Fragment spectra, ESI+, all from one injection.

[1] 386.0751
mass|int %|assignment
106.064|0.6|
119.059|13.8|C7H7N2+
135.056|0.7|
136.074|2.2|
148.051|1.7|
176.082|3.5|C9H10N3O+
204.065|10.7|
205.067|7.7|
220.060|5.2|
222.077|4.9|
222.101|2.1|C11H14N2O3+•
238.095|1.0|
268.017|0.5|
304.128|1.1|
322.113|18.9|
386.079|100.0|precursor
Interpretation: The ion is C16H15F3N3O3S+. Likely class: Benzimidazoles. Confidence 1.00. It comes off at 0.5 min.

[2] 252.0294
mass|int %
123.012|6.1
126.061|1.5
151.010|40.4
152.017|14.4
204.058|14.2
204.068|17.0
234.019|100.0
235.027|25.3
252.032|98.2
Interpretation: Neutral losses: H2O to 234.019. Candidate ion formulas, none certain: C9H11NNaO4S+ (score 0.16, explains 75%). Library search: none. It comes off at 0.5 min.

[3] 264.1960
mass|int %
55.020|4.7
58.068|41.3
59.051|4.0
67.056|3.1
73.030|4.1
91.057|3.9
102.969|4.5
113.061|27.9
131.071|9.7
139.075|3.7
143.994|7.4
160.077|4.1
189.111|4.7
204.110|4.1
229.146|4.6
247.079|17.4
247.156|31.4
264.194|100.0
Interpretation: Ion formula probably C16H26NO2+. It comes off at 0.5 min.

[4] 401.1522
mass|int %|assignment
100.115|2.7|
137.062|2.9|C5H13O2S+
150.040|14.9|
164.049|2.8|
178.031|58.9|C9H8NOS+
191.045|3.0|C9H7N2O3+
207.057|5.9|C13H7N2O+
207.067|2.3|
209.074|3.1|C10H13N2OS+
296.078|8.4|C16H12N2O4+•
310.088|12.3|
312.092|7.7|C17H16N2O2S+•
312.109|6.7|C17H16N2O4+•
341.112|3.0|
345.145|2.0|
370.097|6.3|
370.113|6.0|C20H20NO4S+
401.155|100.0|precursor
Interpretation: [M+H]+ of C21H24N2O4S, probably N-Desmethyl Diltiazem, CNCCN1C(=O)C(OC(C)=O)C(c2ccc(OC)cc2)Sc2ccccc21. Likely class: Benzothiazepines. Confidence 0.72. It comes off at 0.5 min.
Ranked candidates for C21H24N2O4S [M+H]+: 72% N-Desmethyl Diltiazem, CNCCN1C(=O)C(OC(C)=O)C(c2ccc(OC)cc2)Sc2ccccc21 | 28% other

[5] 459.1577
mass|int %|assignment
116.069|7.6|
117.057|5.1|
121.069|2.1|
174.076|1.9|
178.023|2.5|
178.033|1.9|
207.061|15.4|C6H11N2O6+
253.041|3.0|
310.094|100.0|C17H14N2O4+•
323.109|3.4|
323.127|13.6|
323.142|3.4|
367.109|22.8|C17H21NO6S+•
372.072|14.6|
372.084|3.6|
399.141|54.4|C21H23N2O4S+
418.009|5.8|
459.165|45.5|precursor
Interpretation: C23H27N2O6S+; most likely C23H26N2O6S as [M+H]+. No structure assigned. Confidence 0.83. It comes off at 0.5 min.
Ranked candidates for C23H26N2O6S [M+H]+: 22% COC(=O)N(C)CCN1C(=O)C(OC(C)=O)C(c2ccc(OC)cc2)Sc2ccccc21 (in silico) | 78% other

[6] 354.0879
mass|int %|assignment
119.061|15.9|
136.073|0.7|
136.083|1.3|
152.014|3.7|
153.022|1.4|
204.062|3.9|
236.035|42.0|
236.083|1.2|
237.089|1.2|
238.002|0.6|
238.092|0.9|
238.105|1.0|
252.112|3.6|
320.106|3.7|
321.108|17.4|C16H14F3N3O+•
354.089|100.0|precursor
Interpretation: [M+H]+ of C16H14F3N3OS, probably Cc1c(OCC(F)(F)F)ccnc1CSc1nc2ccccc2[nH]1. Likely class: Benzimidazoles. Confidence 0.80. It comes off at 0.5 min.
Ranked candidates for C16H14F3N3OS [M+H]+: 80% Cc1c(OCC(F)(F)F)ccnc1CSc1nc2ccccc2[nH]1 | 20% other

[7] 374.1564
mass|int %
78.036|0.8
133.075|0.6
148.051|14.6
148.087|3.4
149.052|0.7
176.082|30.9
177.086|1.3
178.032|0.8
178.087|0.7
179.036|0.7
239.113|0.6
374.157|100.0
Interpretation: [M+H]+ of C19H22ClN5O, probably Trazodone, O=c1n(CCCN2CCN(c3cccc(Cl)c3)CC2)nc2ccccn12. What was isolated is the M+2 isotope of that ion. Confidence 0.78. It comes off at 0.5 min.

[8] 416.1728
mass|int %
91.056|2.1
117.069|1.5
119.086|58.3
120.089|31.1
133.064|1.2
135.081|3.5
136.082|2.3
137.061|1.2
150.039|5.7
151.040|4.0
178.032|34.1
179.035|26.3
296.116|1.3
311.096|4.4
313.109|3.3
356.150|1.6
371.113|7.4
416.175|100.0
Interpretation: [M+H]+ of C22H26N2O4S; probably Diltiazem, COc1ccc(C2Sc3ccccc3N(CCN(C)C)C(=O)C2OC(C)=O)cc1 or a near isomer. Likely class: Benzothiazepines. What was isolated is the M+1 isotope of that ion. Confidence 0.89. It comes off at 0.5 min.

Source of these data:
Organism: Homo sapiens
Treatment: rest
Material: plasma
Clinical group: scleroderma with PAH
Method: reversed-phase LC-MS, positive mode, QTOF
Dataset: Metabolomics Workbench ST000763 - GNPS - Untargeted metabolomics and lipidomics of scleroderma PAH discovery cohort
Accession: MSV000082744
